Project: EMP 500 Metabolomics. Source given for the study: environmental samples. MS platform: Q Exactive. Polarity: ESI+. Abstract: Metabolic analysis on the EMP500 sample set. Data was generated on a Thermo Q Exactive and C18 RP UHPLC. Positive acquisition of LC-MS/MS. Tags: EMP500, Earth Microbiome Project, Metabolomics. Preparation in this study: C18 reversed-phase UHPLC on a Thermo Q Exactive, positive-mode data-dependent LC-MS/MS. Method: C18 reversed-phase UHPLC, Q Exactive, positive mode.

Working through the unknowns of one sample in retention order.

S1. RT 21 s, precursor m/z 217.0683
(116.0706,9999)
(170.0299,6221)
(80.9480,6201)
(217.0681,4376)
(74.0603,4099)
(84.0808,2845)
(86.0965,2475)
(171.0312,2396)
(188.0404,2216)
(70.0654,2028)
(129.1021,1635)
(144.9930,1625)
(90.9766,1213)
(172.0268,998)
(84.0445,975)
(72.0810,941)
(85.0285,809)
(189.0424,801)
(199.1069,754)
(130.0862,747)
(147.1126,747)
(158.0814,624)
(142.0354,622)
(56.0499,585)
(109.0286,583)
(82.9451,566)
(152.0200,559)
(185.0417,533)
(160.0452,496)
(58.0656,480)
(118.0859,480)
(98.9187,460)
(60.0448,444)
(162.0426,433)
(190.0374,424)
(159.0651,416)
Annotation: Fragments with one fitting formula: 84.0445 C4H6NO+, 74.0603 C3H8NO+, 70.0654 C4H8N+, 56.0499 C3H6N+.

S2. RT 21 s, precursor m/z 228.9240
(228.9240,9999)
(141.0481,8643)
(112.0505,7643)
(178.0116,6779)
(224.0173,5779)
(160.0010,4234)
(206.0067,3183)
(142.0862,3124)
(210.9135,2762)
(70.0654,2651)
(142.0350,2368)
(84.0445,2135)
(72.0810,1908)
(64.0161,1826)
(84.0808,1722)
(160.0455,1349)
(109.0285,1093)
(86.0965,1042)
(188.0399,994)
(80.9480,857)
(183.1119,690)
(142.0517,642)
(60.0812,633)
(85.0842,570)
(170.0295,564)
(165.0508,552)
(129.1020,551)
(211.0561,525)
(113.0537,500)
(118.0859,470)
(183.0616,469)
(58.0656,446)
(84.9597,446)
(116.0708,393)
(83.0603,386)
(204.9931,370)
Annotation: Reads as inorganic or metal-containing ion. A better scan would help confirm this. (p = 0.78)

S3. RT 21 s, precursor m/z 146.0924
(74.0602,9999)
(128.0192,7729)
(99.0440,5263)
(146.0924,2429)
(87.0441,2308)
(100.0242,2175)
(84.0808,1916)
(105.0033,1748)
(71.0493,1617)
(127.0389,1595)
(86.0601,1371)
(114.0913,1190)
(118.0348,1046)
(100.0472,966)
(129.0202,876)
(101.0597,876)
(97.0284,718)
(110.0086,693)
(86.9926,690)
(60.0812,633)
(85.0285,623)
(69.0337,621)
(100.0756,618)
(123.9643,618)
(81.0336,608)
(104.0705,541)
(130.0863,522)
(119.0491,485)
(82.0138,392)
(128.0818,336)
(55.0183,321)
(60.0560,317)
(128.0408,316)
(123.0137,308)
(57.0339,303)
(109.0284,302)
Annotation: Ion C5H12N3O2+, likely [M+H]+ of C5H11N3O2; structure open.

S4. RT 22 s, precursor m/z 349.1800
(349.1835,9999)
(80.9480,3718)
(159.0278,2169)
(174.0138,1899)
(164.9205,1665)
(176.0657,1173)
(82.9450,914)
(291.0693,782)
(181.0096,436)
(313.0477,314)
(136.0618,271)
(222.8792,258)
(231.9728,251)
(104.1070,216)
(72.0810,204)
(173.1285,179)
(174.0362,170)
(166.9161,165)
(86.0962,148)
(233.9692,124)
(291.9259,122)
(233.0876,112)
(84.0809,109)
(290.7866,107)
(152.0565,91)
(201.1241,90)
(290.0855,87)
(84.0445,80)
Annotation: Fragments with one fitting formula: 136.0618 C5H6N5+, 104.1070 C5H14NO+, 72.0810 C4H10N+.

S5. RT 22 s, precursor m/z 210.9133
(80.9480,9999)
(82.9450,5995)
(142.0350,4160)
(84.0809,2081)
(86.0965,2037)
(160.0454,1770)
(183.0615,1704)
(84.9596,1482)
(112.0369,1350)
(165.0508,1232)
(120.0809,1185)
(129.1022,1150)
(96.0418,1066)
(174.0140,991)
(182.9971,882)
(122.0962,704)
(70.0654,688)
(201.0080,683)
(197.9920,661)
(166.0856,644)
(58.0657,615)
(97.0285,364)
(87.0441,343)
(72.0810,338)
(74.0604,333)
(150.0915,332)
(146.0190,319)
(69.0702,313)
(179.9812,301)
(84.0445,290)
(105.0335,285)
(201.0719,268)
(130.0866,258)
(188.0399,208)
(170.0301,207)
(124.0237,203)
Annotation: Unassigned.

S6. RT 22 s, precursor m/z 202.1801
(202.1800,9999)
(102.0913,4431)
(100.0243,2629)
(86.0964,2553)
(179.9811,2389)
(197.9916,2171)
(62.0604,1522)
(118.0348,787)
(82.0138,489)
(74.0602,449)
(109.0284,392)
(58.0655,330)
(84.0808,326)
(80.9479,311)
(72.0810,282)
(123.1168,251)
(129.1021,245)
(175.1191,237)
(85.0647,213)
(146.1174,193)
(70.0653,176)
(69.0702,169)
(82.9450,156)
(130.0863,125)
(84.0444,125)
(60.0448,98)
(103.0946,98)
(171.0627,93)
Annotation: Tentatively 4-Hydroxy-1-(2-hydroxyethyl)-2,2,6,6-tetramethylpiperidine, CC1(C)CC(O)CC(C)(C)N1CCO or a related isomer (C11H23NO2, [M+H]+). (p = 0.60).
Fragment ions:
- 58.0655 C3H8N+ (C8H16O2 lost)
- 62.0604 C2H8NO+ (C9H16O lost)
- 72.0810 C4H10N+ (C7H14O2 lost)
- 74.0602 C3H8NO+ (C8H16O lost)
- 84.0808 C5H10N+ (C6H14O2 lost)
- 85.0647 C5H9O+ (C6H15NO lost)
- 86.0964 C5H12N+ (C6H12O2 lost)
- 102.0913 C5H12NO+ (C6H12O lost)
- 123.1168 C9H15+ (C2H9NO2 lost)
- 146.1174 C7H16NO2+ (C4H8 lost)
- 202.1800 C11H24NO2+ (precursor)
Ranked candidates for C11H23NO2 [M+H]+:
- 4-Hydroxy-1-(2-hydroxyethyl)-2,2,6,6-tetramethylpiperidine, CC1(C)CC(O)CC(C)(C)N1CCO, p=47%
- 1-(2-hydroxyethyl)-2,2,5,5-tetramethylpiperidin-4-ol, CC1(C)CN(CCO)C(C)(C)CC1O, p=7%
- 1-hydroxy-2,2,6-trimethyl-6-propylpiperidin-4-ol, CCCC1(C)CC(O)CC(C)(C)N1O, p=6%
- 1-(methoxymethyl)-2,2,6,6-tetramethylpiperidin-4-ol, COCN1C(C)(C)CC(O)CC1(C)C, p=4%
- 1-(2-hydroxyethyl)-2,2,5,6-tetramethylpiperidin-4-ol, CC1C(O)CC(C)(C)N(CCO)C1C, p=4%
- something else, p=32%

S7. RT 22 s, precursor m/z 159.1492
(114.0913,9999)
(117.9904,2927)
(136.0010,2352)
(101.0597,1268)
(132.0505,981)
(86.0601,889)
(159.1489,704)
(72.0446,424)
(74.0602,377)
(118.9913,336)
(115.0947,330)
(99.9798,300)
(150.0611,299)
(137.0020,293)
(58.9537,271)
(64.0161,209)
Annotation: Ion C8H19N2O+, likely [M+H]+ of C8H18N2O; structure open. (p = 0.89).
Fragment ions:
- 72.0446 C3H6NO+ (C5H13N lost)
- 86.0601 C4H8NO+ (C4H11N lost)
- 114.0913 C6H12NO+ (C2H7N lost)
- 159.1489 C8H19N2O+ (precursor)

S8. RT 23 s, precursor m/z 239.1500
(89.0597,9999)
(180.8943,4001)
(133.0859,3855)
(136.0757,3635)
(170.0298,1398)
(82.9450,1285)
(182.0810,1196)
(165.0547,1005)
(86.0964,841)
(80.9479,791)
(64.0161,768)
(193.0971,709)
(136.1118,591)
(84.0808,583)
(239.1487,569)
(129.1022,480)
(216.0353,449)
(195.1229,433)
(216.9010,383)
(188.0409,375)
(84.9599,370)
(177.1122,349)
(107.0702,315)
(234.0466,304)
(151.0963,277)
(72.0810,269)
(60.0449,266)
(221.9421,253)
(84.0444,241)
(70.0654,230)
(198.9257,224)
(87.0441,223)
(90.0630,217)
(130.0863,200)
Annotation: Ion formula probably C10H23O6+. A better scan would help confirm this. (p = 0.70).
Fragment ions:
- 89.0597 C4H9O2+ (C6H14O4 lost)
- 195.1229 C8H19O5+ (C2H4O lost)
- 239.1487 C10H23O6+ (precursor)
Ranked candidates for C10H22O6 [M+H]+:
- pentaethylene glycol, OCCOCCOCCOCCOCCO, p=27%
- something else, p=73%
